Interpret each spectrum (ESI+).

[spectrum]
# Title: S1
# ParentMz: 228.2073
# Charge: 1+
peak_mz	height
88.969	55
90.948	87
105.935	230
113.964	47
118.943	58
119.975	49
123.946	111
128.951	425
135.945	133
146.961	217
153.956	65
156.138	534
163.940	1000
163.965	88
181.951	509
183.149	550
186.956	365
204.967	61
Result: Reads as inorganic or metal-containing ion. Confidence 0.80. RT 4.4 min.

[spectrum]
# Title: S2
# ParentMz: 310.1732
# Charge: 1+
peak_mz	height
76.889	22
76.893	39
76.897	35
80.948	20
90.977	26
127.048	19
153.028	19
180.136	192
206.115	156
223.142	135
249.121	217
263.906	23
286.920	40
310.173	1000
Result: Likely formula C13H25N3O4 ([M+Na]+, ion C13H25N3NaO4+). Confidence 0.70. RT 4.3 min.
Peak assignments: 127.048 = C3H8N2NaO2+; 153.028 = C4H6N2NaO3+; 180.136 = C9H19NNaO+; 206.115 = C10H17NNaO2+; 223.142 = C10H20N2NaO2+ (loss of C3H5NO2); 249.121 = C11H18N2NaO3+ (loss of C2H7NO); 310.173 = C13H25N3NaO4+ precursor

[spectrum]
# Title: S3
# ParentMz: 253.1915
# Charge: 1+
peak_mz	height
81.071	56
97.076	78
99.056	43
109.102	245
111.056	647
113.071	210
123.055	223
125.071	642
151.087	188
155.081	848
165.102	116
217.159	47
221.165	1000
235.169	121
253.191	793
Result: Best ion formula, uncertain: C14H25N2O2+. A better scan would help confirm this. Confidence 0.88. RT 4.1 min.
Peak assignments: 81.071 = C6H9+; 97.076 = C5H9N2+; 99.056 = C4H7N2O+; 109.102 = C8H13+; 111.056 = C5H7N2O+; 113.071 = C5H9N2O+; 123.055 = C6H7N2O+; 125.071 = C6H9N2O+; 151.087 = C8H11N2O+; 155.081 = C7H11N2O2+ (loss of C7H14); 165.102 = C9H13N2O+ (loss of C5H12O); 221.165 = C13H21N2O+ (loss of CH4O); 253.191 = C14H25N2O2+ precursor

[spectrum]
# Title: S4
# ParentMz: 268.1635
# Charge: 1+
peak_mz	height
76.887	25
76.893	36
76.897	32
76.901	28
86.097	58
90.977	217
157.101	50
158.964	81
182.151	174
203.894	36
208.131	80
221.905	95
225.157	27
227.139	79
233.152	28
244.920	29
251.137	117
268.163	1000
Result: Neutral losses: NH3 to 251.137, HNCO to 225.157. Fragments with one fitting formula: 86.097 C5H12N+. RT 4.1 min.

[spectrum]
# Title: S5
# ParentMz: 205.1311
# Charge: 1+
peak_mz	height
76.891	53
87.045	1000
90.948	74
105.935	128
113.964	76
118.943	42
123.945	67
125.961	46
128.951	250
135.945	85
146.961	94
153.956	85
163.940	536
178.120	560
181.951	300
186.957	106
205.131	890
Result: Reads as inorganic or metal-containing ion. A better scan would help confirm this. Confidence 0.78. RT 4.4 min.

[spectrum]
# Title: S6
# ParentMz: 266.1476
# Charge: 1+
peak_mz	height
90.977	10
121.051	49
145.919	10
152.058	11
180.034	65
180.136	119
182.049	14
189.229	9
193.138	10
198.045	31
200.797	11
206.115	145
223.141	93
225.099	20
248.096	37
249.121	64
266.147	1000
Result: Best ion formula, uncertain: C11H21N3NaO3+. Confidence 0.79. RT 4.2 min.
Peak assignments: 180.136 = C9H19NNaO+ (loss of C2H2N2O2); 206.115 = C10H17NNaO2+ (loss of CH4N2O); 223.141 = C10H20N2NaO2+ (loss of HNCO); 249.121 = C11H18N2NaO3+ (loss of NH3); 266.147 = C11H21N3NaO3+ precursor

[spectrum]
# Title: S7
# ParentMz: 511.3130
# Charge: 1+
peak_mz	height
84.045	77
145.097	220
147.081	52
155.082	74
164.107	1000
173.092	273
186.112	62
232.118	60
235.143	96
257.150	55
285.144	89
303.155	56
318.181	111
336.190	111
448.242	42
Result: Fragments with one fitting formula: 173.092 C7H13N2O3+, 155.082 C7H11N2O2+, 145.097 C6H13N2O2+, 84.045 C4H6NO+. Formula candidates: C25H43N4O7+ (score 0.12, explains 91%). RT 4.3 min.

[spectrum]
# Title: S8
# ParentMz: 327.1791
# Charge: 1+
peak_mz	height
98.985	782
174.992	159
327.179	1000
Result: Best ion formula, uncertain: C16H24N4NaO2+. This ion alone may not settle the call. Confidence 0.69. RT 4.1 min.

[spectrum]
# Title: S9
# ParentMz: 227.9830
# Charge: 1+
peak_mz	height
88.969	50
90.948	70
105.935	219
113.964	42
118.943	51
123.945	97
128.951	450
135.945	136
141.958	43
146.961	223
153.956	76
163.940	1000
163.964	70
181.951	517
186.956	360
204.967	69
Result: Reads as inorganic or metal-containing ion. Confidence 0.80. RT 4.2 min.

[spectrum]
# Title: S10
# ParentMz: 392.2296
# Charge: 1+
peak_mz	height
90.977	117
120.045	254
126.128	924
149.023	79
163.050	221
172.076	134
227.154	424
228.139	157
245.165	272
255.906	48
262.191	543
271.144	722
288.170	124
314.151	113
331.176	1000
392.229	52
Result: Fragments with one fitting formula: 126.128 C8H16N+. RT 4.4 min.

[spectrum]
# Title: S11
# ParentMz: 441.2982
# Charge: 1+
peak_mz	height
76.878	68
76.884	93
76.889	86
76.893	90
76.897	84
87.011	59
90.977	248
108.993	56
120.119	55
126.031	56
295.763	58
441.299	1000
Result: Ion formula C26H42NaO4+; adduct and structure open. This ion alone may not settle the call. RT 4.4 min.

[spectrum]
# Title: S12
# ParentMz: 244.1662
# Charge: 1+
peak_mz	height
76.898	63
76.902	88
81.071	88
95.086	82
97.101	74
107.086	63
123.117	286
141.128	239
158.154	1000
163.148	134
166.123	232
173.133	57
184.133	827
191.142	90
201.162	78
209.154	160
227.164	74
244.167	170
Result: Formula candidates: C11H22N3O3+ (score 0.78, explains 73%). If right, neutral C11H21N3O3, [M+H]+. Assuming C11H22N3O3+: peaks explained: 184.133 C10H18NO2+, 166.123 C10H16NO+, 158.154 C9H20NO+, 141.128 C9H17O+, 123.117 C9H15+, 107.086 C8H11+, 97.101 C7H13+, 95.086 C7H11+, 81.071 C6H9+. RT 4.2 min.

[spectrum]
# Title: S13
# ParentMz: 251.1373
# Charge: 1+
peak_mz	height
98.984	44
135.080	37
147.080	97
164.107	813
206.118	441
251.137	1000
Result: Best ion formula, uncertain: C11H20N2NaO3+. This ion alone may not settle the call. Confidence 0.85. RT 4.1 min.
Peak assignments: 135.080 = C9H11O+; 147.080 = C10H11O+; 164.107 = C10H14NO+ (loss of CH6NNaO2); 251.137 = C11H20N2NaO3+ precursor

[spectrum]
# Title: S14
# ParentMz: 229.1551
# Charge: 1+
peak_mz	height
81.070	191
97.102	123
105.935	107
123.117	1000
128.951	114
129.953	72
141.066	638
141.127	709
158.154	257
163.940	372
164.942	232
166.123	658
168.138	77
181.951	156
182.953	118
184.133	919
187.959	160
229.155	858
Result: Best ion formula, uncertain: C11H21N2O3+. Confidence 0.86. RT 4.1 min.
Peak assignments: 81.070 = C6H9+; 97.102 = C7H13+; 123.117 = C9H15+; 141.066 = C6H9N2O2+ (loss of C5H12O); 141.127 = C9H17O+ (loss of C2H4N2O2); 158.154 = C9H20NO+ (loss of C2HNO2); 166.123 = C10H16NO+ (loss of CH5NO2); 168.138 = C10H18NO+ (loss of CH3NO2); 184.133 = C10H18NO2+ (loss of CH3NO); 229.155 = C11H21N2O3+ precursor

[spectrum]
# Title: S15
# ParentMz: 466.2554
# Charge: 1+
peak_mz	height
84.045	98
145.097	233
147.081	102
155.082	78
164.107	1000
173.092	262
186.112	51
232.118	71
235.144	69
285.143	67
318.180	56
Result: Likely formula C23H35N3O7 ([M+H]+, ion C23H36N3O7+). Confidence 0.87. RT 4.3 min.
Peak assignments: 84.045 = C4H6NO+; 145.097 = C6H13N2O2+; 147.081 = C10H11O+; 155.082 = C7H11N2O2+; 164.107 = C10H14NO+; 173.092 = C7H13N2O3+; 186.112 = C9H16NO3+; 232.118 = C10H18NO5+; 235.144 = C13H19N2O2+; 285.143 = C13H21N2O5+; 318.180 = C17H24N3O3+

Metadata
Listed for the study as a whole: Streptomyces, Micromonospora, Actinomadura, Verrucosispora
Instrument: Q Exactive
Sample metadata: time: 7 days; method: Q Exactive, C18, positive mode; extract: ethyl acetate; material: bacterial culture crude extract; strain: PTE-052; medium: medium A1
Dataset: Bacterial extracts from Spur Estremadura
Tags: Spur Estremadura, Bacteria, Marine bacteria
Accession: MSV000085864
